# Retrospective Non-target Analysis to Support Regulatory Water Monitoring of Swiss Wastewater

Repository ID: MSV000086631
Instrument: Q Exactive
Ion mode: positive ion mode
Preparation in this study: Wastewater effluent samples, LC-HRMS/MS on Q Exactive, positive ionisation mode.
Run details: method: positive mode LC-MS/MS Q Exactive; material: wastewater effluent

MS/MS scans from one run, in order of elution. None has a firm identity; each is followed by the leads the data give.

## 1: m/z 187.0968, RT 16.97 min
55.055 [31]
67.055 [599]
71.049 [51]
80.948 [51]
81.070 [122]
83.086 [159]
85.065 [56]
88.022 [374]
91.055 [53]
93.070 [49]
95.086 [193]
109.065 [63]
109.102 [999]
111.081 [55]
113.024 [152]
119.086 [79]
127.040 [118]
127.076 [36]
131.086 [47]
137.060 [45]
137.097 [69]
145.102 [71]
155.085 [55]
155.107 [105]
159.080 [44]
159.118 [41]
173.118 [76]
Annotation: Ion C9H15O4+, likely [M+H]+ of C9H14O4; structure open. Confidence 0.88.
Peaks: 67.055: C5H7+ (loss of C4H8O4); 71.049: C4H7O+ (loss of C5H8O3); 81.070: C6H9+ (loss of C3H6O4); 83.086: C6H11+ (loss of C3H4O4); 85.065: C5H9O+ (loss of C4H6O3); 91.055: C7H7+ (loss of C2H8O4); 93.070: C7H9+ (loss of C2H6O4); 95.086: C7H11+ (loss of C2H4O4); 109.065: C7H9O+ (loss of C2H6O3); 109.102: C8H13+ (loss of CH2O4); 111.081: C7H11O+ (loss of C2H4O3); 113.024: C5H5O3+ (loss of C4H10O); 127.040: C6H7O3+ (loss of C3H8O); 137.060: C8H9O2+ (loss of CH6O2)

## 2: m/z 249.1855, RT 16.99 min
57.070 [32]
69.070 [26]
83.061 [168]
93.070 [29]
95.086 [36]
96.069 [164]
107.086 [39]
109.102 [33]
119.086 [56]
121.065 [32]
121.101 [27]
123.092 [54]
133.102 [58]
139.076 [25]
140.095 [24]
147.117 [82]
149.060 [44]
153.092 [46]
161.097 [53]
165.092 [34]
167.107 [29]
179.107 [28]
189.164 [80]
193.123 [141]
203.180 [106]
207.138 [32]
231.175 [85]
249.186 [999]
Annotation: Ion C16H25O2+, likely [M+H]+ of C16H24O2; structure open. Confidence 0.94.
Peaks: 57.070: C4H9+ (loss of C12H16O2); 69.070: C5H9+ (loss of C11H16O2); 93.070: C7H9+ (loss of C9H16O2); 95.086: C7H11+ (loss of C9H14O2); 107.086: C8H11+ (loss of C8H14O2); 109.102: C8H13+ (loss of C8H12O2); 119.086: C9H11+ (loss of C7H14O2); 121.065: C8H9O+ (loss of C8H16O); 121.101: C9H13+ (loss of C7H12O2); 133.102: C10H13+ (loss of C6H12O2); 139.076: C8H11O2+ (loss of C8H14); 147.117: C11H15+ (loss of C5H10O2); 149.060: C9H9O2+ (loss of C7H16); 153.092: C9H13O2+ (loss of C7H12); 161.097: C11H13O+ (loss of C5H12O); 165.092: C10H13O2+ (loss of C6H12); 167.107: C10H15O2+ (loss of C6H10); 179.107: C11H15O2+ (loss of C5H10); 189.164: C14H21+ (loss of C2H4O2); 193.123: C12H17O2+ (loss of C4H8); 203.180: C15H23+ (loss of CH2O2); 207.138: C13H19O2+ (loss of C3H6); 231.175: C16H23O+ (loss of H2O); 249.186: precursor

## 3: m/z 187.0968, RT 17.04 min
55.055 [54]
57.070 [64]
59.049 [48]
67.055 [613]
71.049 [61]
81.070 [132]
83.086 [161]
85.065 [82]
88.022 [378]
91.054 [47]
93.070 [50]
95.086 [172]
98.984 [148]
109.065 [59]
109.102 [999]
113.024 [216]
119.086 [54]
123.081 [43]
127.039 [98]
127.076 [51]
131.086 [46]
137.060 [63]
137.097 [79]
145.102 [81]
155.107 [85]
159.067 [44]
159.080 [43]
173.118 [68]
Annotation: Ion C9H15O4+, likely [M+H]+ of C9H14O4; structure open. Confidence 0.87.
Peaks: 55.055: C4H7+ (loss of C5H8O4); 57.070: C4H9+ (loss of C5H6O4); 59.049: C3H7O+ (loss of C6H8O3); 67.055: C5H7+ (loss of C4H8O4); 71.049: C4H7O+ (loss of C5H8O3); 81.070: C6H9+ (loss of C3H6O4); 83.086: C6H11+ (loss of C3H4O4); 85.065: C5H9O+ (loss of C4H6O3); 91.054: C7H7+ (loss of C2H8O4); 93.070: C7H9+ (loss of C2H6O4); 95.086: C7H11+ (loss of C2H4O4); 109.065: C7H9O+ (loss of C2H6O3); 109.102: C8H13+ (loss of CH2O4); 113.024: C5H5O3+ (loss of C4H10O); 123.081: C8H11O+ (loss of CH2O2 + H2O); 127.039: C6H7O3+ (loss of C3H8O); 127.076: C7H11O2+ (loss of C2H4O2); 137.060: C8H9O2+ (loss of CH6O2)

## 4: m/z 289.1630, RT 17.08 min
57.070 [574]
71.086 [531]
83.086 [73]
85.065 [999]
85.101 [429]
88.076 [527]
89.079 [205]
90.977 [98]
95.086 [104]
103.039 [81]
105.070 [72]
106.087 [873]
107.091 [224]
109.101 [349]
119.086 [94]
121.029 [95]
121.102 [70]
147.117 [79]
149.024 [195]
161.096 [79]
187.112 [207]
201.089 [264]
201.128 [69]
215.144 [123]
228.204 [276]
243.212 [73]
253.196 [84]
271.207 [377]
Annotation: Small ions: 161.096 C11H13O+, 147.117 C11H15+, 121.102 C9H13+, 119.086 C9H11+, 109.101 C8H13+, 106.087 C4H12NO2+, 105.070 C8H9+, 103.039 C4H7O3+, 95.086 C7H11+, 88.076 C4H10NO+, 85.101 C6H13+, 85.065 C5H9O+, 83.086 C6H11+, 71.086 C5H11+, 57.070 C4H9+.

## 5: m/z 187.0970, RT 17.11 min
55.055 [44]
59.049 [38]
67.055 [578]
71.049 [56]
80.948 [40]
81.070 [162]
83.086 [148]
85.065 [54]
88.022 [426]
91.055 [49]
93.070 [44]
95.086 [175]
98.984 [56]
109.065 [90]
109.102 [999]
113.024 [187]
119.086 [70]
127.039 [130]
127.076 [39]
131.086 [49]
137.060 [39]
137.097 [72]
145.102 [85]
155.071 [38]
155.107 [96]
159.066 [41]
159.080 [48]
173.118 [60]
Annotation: Ion C9H15O4+, likely [M+H]+ of C9H14O4; structure open. Confidence 0.88.
Peaks: 55.055: C4H7+ (loss of C5H8O4); 67.055: C5H7+ (loss of C4H8O4); 71.049: C4H7O+ (loss of C5H8O3); 81.070: C6H9+ (loss of C3H6O4); 83.086: C6H11+ (loss of C3H4O4); 85.065: C5H9O+ (loss of C4H6O3); 91.055: C7H7+ (loss of C2H8O4); 93.070: C7H9+ (loss of C2H6O4); 95.086: C7H11+ (loss of C2H4O4); 109.065: C7H9O+ (loss of C2H6O3); 109.102: C8H13+ (loss of CH2O4); 113.024: C5H5O3+ (loss of C4H10O); 127.039: C6H7O3+ (loss of C3H8O); 159.066: C7H11O4+ (loss of C2H4)

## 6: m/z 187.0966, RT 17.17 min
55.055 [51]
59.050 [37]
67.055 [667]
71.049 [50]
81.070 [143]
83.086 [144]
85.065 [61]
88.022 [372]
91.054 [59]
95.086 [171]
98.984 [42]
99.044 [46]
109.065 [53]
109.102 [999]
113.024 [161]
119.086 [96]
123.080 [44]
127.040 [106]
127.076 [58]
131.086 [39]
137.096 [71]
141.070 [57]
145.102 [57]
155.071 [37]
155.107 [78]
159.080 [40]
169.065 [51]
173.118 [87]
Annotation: Ion C9H15O4+, likely [M+H]+ of C9H14O4; structure open. Confidence 0.88.
Peaks: 55.055: C4H7+ (loss of C5H8O4); 67.055: C5H7+ (loss of C4H8O4); 71.049: C4H7O+ (loss of C5H8O3); 81.070: C6H9+ (loss of C3H6O4); 83.086: C6H11+ (loss of C3H4O4); 85.065: C5H9O+ (loss of C4H6O3); 91.054: C7H7+ (loss of C2H8O4); 95.086: C7H11+ (loss of C2H4O4); 99.044: C5H7O2+ (loss of C4H8O2); 109.065: C7H9O+ (loss of C2H6O3); 109.102: C8H13+ (loss of CH2O4); 113.024: C5H5O3+ (loss of C4H10O); 123.080: C8H11O+ (loss of CH2O2 + H2O); 127.040: C6H7O3+ (loss of C3H8O); 127.076: C7H11O2+ (loss of C2H4O2)

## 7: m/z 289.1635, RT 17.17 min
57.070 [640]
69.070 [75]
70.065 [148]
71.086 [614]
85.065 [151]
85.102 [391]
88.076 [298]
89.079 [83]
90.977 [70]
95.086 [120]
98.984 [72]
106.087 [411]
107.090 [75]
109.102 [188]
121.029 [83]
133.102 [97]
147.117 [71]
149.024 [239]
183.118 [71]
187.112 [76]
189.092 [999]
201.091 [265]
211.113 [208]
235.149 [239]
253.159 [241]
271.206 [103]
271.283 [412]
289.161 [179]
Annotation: Small ions: 147.117 C11H15+, 133.102 C10H13+, 109.102 C8H13+, 106.087 C4H12NO2+, 95.086 C7H11+, 88.076 C4H10NO+, 85.102 C6H13+, 85.065 C5H9O+, 71.086 C5H11+, 70.065 C4H8N+, 69.070 C5H9+, 57.070 C4H9+.

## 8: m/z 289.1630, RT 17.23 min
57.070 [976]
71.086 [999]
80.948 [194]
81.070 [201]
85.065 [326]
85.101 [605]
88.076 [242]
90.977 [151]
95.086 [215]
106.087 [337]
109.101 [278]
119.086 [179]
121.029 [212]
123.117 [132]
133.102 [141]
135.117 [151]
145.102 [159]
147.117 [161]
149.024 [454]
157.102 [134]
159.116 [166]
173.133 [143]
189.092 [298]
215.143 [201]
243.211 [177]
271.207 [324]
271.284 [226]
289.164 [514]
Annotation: Small ions: 173.133 C13H17+, 157.102 C12H13+, 145.102 C11H13+, 135.117 C10H15+, 133.102 C10H13+, 123.117 C9H15+, 119.086 C9H11+, 109.101 C8H13+, 106.087 C4H12NO2+, 95.086 C7H11+, 88.076 C4H10NO+, 85.101 C6H13+, 85.065 C5H9O+, 81.070 C6H9+, 71.086 C5H11+, 57.070 C4H9+.

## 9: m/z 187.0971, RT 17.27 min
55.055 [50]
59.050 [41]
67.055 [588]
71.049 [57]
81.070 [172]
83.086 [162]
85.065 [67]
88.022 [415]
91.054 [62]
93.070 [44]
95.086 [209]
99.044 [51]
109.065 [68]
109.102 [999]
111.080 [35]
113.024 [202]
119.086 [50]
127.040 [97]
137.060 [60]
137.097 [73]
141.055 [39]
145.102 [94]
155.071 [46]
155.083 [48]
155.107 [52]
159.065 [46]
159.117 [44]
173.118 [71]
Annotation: Ion C9H15O4+, likely [M+H]+ of C9H14O4; structure open. Confidence 0.88.
Peaks: 55.055: C4H7+ (loss of C5H8O4); 59.050: C3H7O+ (loss of C6H8O3); 67.055: C5H7+ (loss of C4H8O4); 71.049: C4H7O+ (loss of C5H8O3); 81.070: C6H9+ (loss of C3H6O4); 83.086: C6H11+ (loss of C3H4O4); 85.065: C5H9O+ (loss of C4H6O3); 91.054: C7H7+ (loss of C2H8O4); 93.070: C7H9+ (loss of C2H6O4); 95.086: C7H11+ (loss of C2H4O4); 99.044: C5H7O2+ (loss of C4H8O2); 109.065: C7H9O+ (loss of C2H6O3); 109.102: C8H13+ (loss of CH2O4); 113.024: C5H5O3+ (loss of C4H10O); 127.040: C6H7O3+ (loss of C3H8O); 137.060: C8H9O2+ (loss of CH6O2); 155.071: C8H11O3+ (loss of CH4O); 159.065: C7H11O4+ (loss of C2H4)

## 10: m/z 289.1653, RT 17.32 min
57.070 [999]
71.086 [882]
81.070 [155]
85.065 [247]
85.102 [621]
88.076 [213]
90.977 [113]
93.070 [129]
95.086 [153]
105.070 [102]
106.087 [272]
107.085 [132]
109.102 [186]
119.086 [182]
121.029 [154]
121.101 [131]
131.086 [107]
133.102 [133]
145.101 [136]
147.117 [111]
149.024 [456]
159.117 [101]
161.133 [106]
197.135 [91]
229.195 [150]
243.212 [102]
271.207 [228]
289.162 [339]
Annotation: Best ion formula, uncertain: C14H25O6+. The call may need more than this one scan. Confidence 0.76.
Peaks: 57.070: C4H9+; 71.086: C5H11+; 81.070: C6H9+; 85.065: C5H9O+; 85.102: C6H13+; 93.070: C7H9+ (loss of C7H16O6); 95.086: C7H11+ (loss of C7H14O6); 105.070: C8H9+ (loss of C6H16O6); 107.085: C8H11+ (loss of C6H14O6); 109.102: C8H13+ (loss of C6H12O6); 119.086: C9H11+ (loss of C5H14O6); 121.029: C7H5O2+ (loss of C7H20O4); 121.101: C9H13+ (loss of C5H12O6); 131.086: C10H11+ (loss of C4H14O6); 133.102: C10H13+ (loss of C4H12O6); 145.101: C11H13+ (loss of C3H12O6); 147.117: C11H15+ (loss of C3H10O6); 149.024: C8H5O3+ (loss of C6H20O3); 159.117: C12H15+ (loss of C2H10O6); 161.133: C12H17+ (loss of C2H8O6); 289.162: precursor
Chance of each structure for C14H24O6 [M+H]+: 3,10-dihydroxy-4,9-dimethyldodec-6-enedioic acid, CC(CC=CCC(C)C(O)CC(=O)O)C(O)CC(=O)O: 0.15; not listed: 0.85

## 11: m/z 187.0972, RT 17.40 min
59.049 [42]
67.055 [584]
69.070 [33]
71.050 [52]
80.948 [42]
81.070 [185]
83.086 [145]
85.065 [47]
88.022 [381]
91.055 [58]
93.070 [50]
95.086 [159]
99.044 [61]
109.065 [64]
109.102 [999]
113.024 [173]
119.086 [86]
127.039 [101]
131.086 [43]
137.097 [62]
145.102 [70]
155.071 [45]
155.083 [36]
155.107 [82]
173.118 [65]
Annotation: Ion C9H15O4+, likely [M+H]+ of C9H14O4; structure open. Confidence 0.88.
Peaks: 59.049: C3H7O+ (loss of C6H8O3); 67.055: C5H7+ (loss of C4H8O4); 71.050: C4H7O+ (loss of C5H8O3); 81.070: C6H9+ (loss of C3H6O4); 83.086: C6H11+ (loss of C3H4O4); 85.065: C5H9O+ (loss of C4H6O3); 91.055: C7H7+ (loss of C2H8O4); 93.070: C7H9+ (loss of C2H6O4); 95.086: C7H11+ (loss of C2H4O4); 99.044: C5H7O2+ (loss of C4H8O2); 109.065: C7H9O+ (loss of C2H6O3); 109.102: C8H13+ (loss of CH2O4); 113.024: C5H5O3+ (loss of C4H10O); 127.039: C6H7O3+ (loss of C3H8O); 155.071: C8H11O3+ (loss of CH4O)

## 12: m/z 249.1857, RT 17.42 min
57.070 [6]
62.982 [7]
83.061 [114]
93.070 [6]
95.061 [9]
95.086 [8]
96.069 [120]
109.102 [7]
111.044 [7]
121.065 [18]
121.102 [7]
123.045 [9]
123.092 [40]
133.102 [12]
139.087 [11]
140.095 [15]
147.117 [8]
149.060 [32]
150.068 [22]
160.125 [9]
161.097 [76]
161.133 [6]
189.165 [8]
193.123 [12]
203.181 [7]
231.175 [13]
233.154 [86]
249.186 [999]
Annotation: Ion C16H25O2+, likely [M+H]+ of C16H24O2; structure open.

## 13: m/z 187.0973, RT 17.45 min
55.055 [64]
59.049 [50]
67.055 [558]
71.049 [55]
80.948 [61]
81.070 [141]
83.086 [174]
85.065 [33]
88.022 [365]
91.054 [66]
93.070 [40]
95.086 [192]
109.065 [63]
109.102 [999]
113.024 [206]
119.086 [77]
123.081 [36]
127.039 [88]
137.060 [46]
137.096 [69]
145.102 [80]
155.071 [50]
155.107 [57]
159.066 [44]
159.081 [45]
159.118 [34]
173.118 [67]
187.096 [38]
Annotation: Ion C9H15O4+, likely [M+H]+ of C9H14O4; structure open. Confidence 0.88.
Peaks: 55.055: C4H7+ (loss of C5H8O4); 59.049: C3H7O+ (loss of C6H8O3); 67.055: C5H7+ (loss of C4H8O4); 71.049: C4H7O+ (loss of C5H8O3); 81.070: C6H9+ (loss of C3H6O4); 83.086: C6H11+ (loss of C3H4O4); 91.054: C7H7+ (loss of C2H8O4); 93.070: C7H9+ (loss of C2H6O4); 95.086: C7H11+ (loss of C2H4O4); 109.065: C7H9O+ (loss of C2H6O3); 109.102: C8H13+ (loss of CH2O4); 113.024: C5H5O3+ (loss of C4H10O); 127.039: C6H7O3+ (loss of C3H8O); 137.060: C8H9O2+ (loss of CH6O2); 155.071: C8H11O3+ (loss of CH4O); 159.066: C7H11O4+ (loss of C2H4); 187.096: precursor

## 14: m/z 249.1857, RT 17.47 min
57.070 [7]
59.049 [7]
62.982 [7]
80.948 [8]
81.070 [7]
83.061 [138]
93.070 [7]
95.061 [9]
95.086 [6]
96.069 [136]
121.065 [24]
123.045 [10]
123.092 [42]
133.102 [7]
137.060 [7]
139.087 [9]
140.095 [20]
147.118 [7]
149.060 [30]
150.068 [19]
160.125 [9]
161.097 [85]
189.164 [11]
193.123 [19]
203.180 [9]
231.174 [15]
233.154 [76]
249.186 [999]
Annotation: Ion C16H25O2+, likely [M+H]+ of C16H24O2; structure open.

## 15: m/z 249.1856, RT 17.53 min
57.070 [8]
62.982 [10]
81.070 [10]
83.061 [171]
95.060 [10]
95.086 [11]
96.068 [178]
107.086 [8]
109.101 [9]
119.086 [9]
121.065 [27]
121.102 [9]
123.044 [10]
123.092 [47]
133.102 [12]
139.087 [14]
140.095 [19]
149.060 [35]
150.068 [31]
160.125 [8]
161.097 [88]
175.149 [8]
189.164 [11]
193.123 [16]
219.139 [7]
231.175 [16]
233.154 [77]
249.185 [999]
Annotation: Ion C16H25O2+, likely [M+H]+ of C16H24O2; structure open.
